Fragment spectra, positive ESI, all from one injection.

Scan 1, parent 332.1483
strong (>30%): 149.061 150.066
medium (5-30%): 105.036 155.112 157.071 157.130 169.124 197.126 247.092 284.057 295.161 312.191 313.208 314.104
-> Peaks explained: 169.124 C10H17O2+, 149.061 C9H9O2+. Best ion formula, uncertain: C18H22NO5+. RT = 207 s

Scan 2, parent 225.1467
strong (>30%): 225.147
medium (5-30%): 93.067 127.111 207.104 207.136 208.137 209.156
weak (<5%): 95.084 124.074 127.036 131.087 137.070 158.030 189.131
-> The ion is C13H21O3+. This scan alone may not settle the call. RT = 191 s

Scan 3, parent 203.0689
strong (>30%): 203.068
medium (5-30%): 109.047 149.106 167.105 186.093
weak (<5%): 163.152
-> Best ion formula, uncertain: C10H12NaO3+. Another ion of the same compound would help confirm this. RT = 205 s

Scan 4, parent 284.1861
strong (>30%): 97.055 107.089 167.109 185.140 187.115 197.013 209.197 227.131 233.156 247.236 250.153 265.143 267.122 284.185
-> Best ion formula, uncertain: C15H26NO4+. This scan alone may not settle the call. RT = 207 s

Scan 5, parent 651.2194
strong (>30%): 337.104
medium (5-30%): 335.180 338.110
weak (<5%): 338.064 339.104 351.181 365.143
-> Best ion formula, uncertain: C36H36NaO10+. This scan alone may not settle the call. RT = 204 s

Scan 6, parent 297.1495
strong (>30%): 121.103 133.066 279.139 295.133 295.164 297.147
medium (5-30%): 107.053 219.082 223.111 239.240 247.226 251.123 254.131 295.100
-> The ion is C19H21O3+. This scan alone may not settle the call. Some main peaks are unassigned, so the spectrum may be mixed. RT = 194 s

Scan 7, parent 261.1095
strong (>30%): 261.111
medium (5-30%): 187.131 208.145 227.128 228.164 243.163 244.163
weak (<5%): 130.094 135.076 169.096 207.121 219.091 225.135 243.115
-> Best ion formula, uncertain: C13H18NaO4+. Another ion of the same compound would help confirm this. RT = 201 s

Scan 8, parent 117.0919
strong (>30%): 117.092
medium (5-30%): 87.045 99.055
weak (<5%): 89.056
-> C6H13O2+; most likely C6H12O2 as [M+H]+. No structure assigned. This scan alone may not settle the call. RT = 206 s.
Possible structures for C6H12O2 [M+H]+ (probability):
ethyl butanoate, CCCC(=O)OCC (0.28)
Ethyl isobutyrate, CCOC(=O)C(C)C (0.12)
Butyl acetate, CCCCOC(C)=O (0.09)
not listed (0.51)

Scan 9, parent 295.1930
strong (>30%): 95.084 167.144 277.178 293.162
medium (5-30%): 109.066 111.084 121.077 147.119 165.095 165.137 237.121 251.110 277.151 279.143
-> Best ion formula, uncertain: C17H27O4+. This scan alone may not settle the call. RT = 205 s

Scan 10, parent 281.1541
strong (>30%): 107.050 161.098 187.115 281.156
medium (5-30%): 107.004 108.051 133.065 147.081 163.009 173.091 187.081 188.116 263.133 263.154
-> Main product ions: 161.098 C11H13O+, 147.081 C10H11O+, 133.065 C9H9O+, 107.050 C7H7O+. Best ion formula, uncertain: C19H21O2+. RT = 189 s.
Possible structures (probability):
4-[7-(4-hydroxyphenyl)hepta-1,6-dienyl]phenol, Oc1ccc(C=CCCCC=Cc2ccc(O)cc2)cc1 as [M+H]+ (0.19)
1,7-bis(4-hydroxyphenyl)-(6E)-6-hepten-3-ol, Oc1ccc(C=CCCC(O)CCc2ccc(O)cc2)cc1 as [M+H-H2O]+ (0.11)
not listed (0.70)

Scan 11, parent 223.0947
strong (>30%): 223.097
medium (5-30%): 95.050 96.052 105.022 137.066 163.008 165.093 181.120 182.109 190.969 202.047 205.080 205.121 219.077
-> Best ion formula, uncertain: C12H15O4+. This scan alone may not settle the call. Some main peaks are unassigned, so the spectrum may be mixed. RT = 204 s

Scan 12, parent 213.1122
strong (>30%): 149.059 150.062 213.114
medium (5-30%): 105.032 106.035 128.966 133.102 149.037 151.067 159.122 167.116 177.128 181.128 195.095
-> The ion is C11H17O4+. This scan alone may not settle the call. Some main peaks are unassigned, so the spectrum may be mixed. RT = 194 s

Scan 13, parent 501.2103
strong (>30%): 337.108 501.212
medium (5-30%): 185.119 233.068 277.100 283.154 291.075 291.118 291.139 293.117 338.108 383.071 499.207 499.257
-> Best ion formula, uncertain: C25H34NaO9+. Another ion of the same compound would help confirm this. RT = 191 s

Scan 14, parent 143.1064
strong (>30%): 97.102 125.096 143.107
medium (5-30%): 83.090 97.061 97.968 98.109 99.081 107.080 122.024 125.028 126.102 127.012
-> C8H15O2+; most likely C8H14O2 as [M+H]+. No structure assigned. Class: Lactones. This scan alone may not settle the call. RT = 200 s.
Possible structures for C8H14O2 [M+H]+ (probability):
CCCC1CCCC(=O)O1 (0.34)
gamma-Octanolactone, CCCCC1CCC(=O)O1 (0.11)
not listed (0.55)

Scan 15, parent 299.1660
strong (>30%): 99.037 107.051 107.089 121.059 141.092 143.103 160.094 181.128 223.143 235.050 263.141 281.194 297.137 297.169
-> Best ion formula, uncertain: C19H23O3+. This scan alone may not settle the call. Some main peaks are unassigned, so the spectrum may be mixed. RT = 192 s

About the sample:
Organism: Homo sapiens
Instrument: maXis
Treatment: decomposition of donor body outdoors
Clinical group: deceased
Method: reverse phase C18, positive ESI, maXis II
Material: skin swab
Extract: 80% methanol
Dataset: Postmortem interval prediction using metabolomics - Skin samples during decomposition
